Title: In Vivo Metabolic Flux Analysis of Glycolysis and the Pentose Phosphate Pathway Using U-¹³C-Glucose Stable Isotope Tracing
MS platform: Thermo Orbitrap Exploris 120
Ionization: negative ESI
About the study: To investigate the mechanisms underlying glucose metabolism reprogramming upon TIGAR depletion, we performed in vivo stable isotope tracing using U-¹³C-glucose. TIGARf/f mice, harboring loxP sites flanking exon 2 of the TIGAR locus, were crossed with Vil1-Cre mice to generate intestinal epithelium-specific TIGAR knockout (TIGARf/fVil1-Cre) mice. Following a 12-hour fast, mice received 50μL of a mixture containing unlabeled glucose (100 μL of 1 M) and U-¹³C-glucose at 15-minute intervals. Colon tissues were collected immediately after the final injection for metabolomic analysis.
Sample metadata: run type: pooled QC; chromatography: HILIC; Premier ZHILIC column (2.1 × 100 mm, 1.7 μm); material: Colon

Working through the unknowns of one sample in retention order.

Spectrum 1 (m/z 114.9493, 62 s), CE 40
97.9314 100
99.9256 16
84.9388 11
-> Reads as inorganic or metal-containing ion. The spectrum may be mixed.

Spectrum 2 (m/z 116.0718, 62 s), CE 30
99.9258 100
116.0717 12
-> The ion is C5H10NO2-. A better scan would help confirm this. Much of the strong signal is not assigned to this ion. The spectrum may be mixed.

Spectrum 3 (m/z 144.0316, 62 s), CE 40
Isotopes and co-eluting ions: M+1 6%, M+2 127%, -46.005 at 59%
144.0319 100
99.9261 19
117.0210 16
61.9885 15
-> Ion formula probably C6H2N5-.

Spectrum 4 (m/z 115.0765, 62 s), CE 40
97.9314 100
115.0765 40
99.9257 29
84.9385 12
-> Ion formula probably C6H11O2-. The spectrum may be mixed.

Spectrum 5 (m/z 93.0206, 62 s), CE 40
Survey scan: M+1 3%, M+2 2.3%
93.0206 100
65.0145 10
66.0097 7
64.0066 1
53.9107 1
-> Likely formula C3H2N4 ([M-H]-, ion C3HN4-).

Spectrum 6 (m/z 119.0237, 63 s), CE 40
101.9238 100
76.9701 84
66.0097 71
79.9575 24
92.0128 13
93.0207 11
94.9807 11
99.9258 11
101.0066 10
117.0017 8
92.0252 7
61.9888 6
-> No formula scored well. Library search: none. The spectrum may be mixed.

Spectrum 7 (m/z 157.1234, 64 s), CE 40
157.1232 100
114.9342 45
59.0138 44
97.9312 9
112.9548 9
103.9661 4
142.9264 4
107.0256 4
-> Likely formula C9H18O2 ([M-H]-, ion C9H17O2-). The spectrum may be mixed.

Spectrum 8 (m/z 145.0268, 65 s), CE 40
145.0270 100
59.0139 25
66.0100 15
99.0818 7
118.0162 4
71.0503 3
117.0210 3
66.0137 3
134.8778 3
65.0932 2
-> Ion formula probably C5HN6-. A better scan would help confirm this. The spectrum may be mixed.

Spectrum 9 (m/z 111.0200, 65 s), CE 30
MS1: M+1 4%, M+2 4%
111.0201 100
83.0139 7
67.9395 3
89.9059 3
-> Likely formula C4H4N2O2 ([M-H]-, ion C4H3N2O2-).

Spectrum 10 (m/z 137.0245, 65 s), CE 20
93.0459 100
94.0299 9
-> No formula scored well. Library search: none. The spectrum may be mixed.

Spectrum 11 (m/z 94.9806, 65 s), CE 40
76.9701 100 CHO2S- (H2O lost)
94.9807 90 CH3O3S- (precursor)
81.1018 6
-> Likely formula CH4O3S ([M-H]-, ion CH3O3S-). A better scan would help confirm this.
Chance of each structure for CH4O3S [M-H]-: Methanesulfonic acid, CS(=O)(=O)O: 23% | none of these: 77%

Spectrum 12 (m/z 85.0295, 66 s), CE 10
85.0296 100 C4H5O2- (precursor)
57.0345 21 C3H5O- (CO lost)
55.0190 9 C3H3O- (CH2O lost)
-> [M-H]- of C4H6O2; best candidate, uncertain: Methacrylic acid, C=C(C)C(=O)O. The spectrum may be mixed.
Chance of each structure for C4H6O2 [M-H]-: Methacrylic acid, C=C(C)C(=O)O: 53% | Crotonic acid, CC=CC(=O)O: 14% | none of these: 33%

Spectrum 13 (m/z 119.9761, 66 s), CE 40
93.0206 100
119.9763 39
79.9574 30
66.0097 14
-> Ion formula probably C2H2NO3S-. This spectrum alone may not be enough to confirm it. The spectrum may be mixed.

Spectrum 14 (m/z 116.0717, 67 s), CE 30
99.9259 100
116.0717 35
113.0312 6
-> The ion is C5H10NO2-. A better scan would help confirm this. Much of the strong signal is not assigned to this ion. The spectrum may be mixed.

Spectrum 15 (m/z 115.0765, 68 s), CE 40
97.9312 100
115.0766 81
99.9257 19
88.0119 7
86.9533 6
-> Ion formula probably C6H11O2-. The spectrum may be mixed.

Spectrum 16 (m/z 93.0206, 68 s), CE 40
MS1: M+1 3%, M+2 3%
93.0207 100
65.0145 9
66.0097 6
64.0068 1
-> Likely formula C3H2N4 ([M-H]-, ion C3HN4-).

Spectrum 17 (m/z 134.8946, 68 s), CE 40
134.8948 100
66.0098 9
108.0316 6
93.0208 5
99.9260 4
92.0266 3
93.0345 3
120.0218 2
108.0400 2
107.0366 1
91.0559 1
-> No formula scored well. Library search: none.

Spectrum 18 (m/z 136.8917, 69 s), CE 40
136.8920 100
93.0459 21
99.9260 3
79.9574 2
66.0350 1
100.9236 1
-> No formula scored well. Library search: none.

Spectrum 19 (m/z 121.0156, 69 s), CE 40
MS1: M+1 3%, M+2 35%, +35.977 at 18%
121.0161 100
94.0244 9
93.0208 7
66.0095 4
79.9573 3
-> Ion formula probably C4HN4O-.

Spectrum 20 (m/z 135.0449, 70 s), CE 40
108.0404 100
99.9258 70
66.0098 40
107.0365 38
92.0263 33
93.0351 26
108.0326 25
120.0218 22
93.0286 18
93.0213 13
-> The ion is C8H7O2-. A better scan would help confirm this. The spectrum may be mixed.

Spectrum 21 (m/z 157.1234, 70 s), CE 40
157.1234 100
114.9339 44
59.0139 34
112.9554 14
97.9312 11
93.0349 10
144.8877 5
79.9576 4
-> Likely formula C9H18O2 ([M-H]-, ion C9H17O2-). The spectrum may be mixed.

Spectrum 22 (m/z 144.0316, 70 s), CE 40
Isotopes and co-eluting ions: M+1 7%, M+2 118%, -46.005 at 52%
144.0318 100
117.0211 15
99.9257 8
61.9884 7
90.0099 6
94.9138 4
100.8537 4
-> Ion formula probably C6H2N5-.

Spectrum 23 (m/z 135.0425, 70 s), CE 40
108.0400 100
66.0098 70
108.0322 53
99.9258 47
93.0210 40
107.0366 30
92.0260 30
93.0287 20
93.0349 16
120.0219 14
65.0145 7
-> Likely formula C4H4N6 ([M-H]-, ion C4H3N6-). The spectrum may be mixed.

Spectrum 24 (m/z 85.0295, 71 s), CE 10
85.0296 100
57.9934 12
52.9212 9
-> The ion is C4H5O2-. A better scan would help confirm this. The spectrum may be mixed.

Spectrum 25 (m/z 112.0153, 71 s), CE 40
112.0155 100 C3H2N3O2- (precursor)
68.0015 32 C2N2O-•
68.9958 24
-> Likely formula C3H3N3O2 ([M-H]-, ion C3H2N3O2-). The spectrum may be mixed.

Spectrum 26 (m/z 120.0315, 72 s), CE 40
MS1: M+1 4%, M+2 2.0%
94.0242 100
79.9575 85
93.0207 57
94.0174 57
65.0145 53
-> Ion formula probably C4H2N5-. A better scan would help confirm this. Much of the strong signal is not assigned to this ion.

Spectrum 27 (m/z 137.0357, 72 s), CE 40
93.0458 100 C5H5N2- (CO2 lost)
137.0363 24 C6H5N2O2- (precursor)
79.9573 19
99.9258 14
80.9652 7
64.9699 5
66.0349 5 C4H4N- (C2HNO2 lost)
-> Likely formula C6H6N2O2 ([M-H]-, ion C6H5N2O2-). A better scan would help confirm this. The spectrum may be mixed.
Chance of each structure for C6H6N2O2 [M-H]-: 2-aminonicotinic acid, Nc1ncccc1C(=O)O: 23% | 4-aminonicotinic acid, Nc1ccncc1C(=O)O: 6% | 6-aminonicotinic acid, Nc1ccc(C(=O)O)cn1: 6% | none of these: 65%

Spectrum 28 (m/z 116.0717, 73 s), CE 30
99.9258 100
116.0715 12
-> Ion formula probably C5H10NO2-. Much of the strong signal is not assigned to this ion. The spectrum may be mixed.

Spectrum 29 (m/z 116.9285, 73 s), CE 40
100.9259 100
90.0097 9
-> Reads as inorganic or metal-containing ion.
